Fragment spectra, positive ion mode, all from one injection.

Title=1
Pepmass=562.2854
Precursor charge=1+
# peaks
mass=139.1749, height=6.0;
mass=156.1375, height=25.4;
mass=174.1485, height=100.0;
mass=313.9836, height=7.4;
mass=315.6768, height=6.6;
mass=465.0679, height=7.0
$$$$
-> Formula candidates: C26H44NO12+ 0.34. Low-mass fragments fit 174.1485 C9H20NO2+, 156.1375 C9H18NO+. RT 418 s.

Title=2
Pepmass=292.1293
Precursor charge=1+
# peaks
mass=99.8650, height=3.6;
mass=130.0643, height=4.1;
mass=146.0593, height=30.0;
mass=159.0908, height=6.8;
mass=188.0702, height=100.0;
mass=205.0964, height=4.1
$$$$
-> Tentatively NC(CO)C(=O)NC(Cc1c[nH]c2ccccc12)C(=O)O or a related isomer (C14H17N3O4, [M+H]+). RT 416 s.
Ranked candidates for C14H17N3O4 [M+H]+: 0.65 NC(CO)C(=O)NC(Cc1c[nH]c2ccccc12)C(=O)O | 0.35 other

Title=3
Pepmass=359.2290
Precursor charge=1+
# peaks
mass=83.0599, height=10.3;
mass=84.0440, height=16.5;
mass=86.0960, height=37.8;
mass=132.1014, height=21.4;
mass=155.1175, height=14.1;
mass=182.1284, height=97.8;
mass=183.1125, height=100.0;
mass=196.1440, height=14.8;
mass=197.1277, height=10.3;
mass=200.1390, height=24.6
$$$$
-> Tentatively Gln-Val-Leu, CC(C)CC(NC(=O)C(NC(=O)C(N)CCC(N)=O)C(C)C)C(=O)O or a related isomer (C16H30N4O5, [M+H]+). RT 414 s.
Ranked candidates for C16H30N4O5 [M+H]+: 0.37 Gln-Val-Leu, CC(C)CC(NC(=O)C(NC(=O)C(N)CCC(N)=O)C(C)C)C(=O)O | 0.11 Gln-Val-Ile, CCC(C)C(NC(=O)C(NC(=O)C(N)CCC(N)=O)C(C)C)C(=O)O | 0.52 other

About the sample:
Species: Sorghum bicolor
Instrument: Orbitrap Fusion
Preparation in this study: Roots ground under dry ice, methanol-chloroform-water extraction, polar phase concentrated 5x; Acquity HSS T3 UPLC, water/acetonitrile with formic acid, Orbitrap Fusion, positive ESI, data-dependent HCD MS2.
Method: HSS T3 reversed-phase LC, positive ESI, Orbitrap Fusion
Material: root
Strain: accession PI56
Title: Sorghum Root Metabolomics
Keywords: Sorghum, root, plant
MassIVE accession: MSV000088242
